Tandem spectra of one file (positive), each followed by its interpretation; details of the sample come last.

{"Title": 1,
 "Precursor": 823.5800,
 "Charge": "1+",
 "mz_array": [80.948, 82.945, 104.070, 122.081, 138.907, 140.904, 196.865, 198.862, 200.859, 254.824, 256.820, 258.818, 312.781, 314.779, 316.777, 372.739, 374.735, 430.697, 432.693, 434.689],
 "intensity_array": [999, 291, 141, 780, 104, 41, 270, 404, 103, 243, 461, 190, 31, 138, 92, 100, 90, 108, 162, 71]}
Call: Low-mass fragments fit 122.081 C4H12NO3+, 104.070 C4H10NO2+. Formula: undetermined. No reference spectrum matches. Retention time: 0.3 min.

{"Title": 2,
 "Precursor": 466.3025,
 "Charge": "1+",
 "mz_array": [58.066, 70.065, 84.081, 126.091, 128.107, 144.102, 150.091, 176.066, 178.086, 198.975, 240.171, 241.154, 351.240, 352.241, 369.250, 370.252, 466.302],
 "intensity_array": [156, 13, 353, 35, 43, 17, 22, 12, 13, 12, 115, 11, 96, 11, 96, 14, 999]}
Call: Low-mass fragments fit 150.091 C9H12NO+, 128.107 C7H14NO+, 126.091 C7H12NO+, 84.081 C5H10N+, 58.066 C3H8N+. Possible markers: 84.081 (lysine or pipecolate immonium). Formula: undetermined. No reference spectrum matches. Retention time: 0.4 min.

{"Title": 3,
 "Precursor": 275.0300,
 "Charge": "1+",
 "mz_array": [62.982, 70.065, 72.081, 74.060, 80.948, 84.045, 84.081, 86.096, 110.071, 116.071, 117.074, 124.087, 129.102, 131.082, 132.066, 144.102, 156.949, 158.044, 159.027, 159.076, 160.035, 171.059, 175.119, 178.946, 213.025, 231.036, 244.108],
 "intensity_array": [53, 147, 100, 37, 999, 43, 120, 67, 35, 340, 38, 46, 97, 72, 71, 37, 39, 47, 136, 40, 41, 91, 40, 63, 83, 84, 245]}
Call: Low-mass fragments fit 72.081 C4H10N+, 70.065 C4H8N+. Formula: undetermined. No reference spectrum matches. Retention time: 0.4 min.

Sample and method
Source given for the study: environmental samples
Mass spectrometer: Q Exactive
Preparation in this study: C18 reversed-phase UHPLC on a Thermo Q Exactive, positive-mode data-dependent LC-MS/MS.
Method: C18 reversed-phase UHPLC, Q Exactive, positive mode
Study: EMP 500 Metabolomics
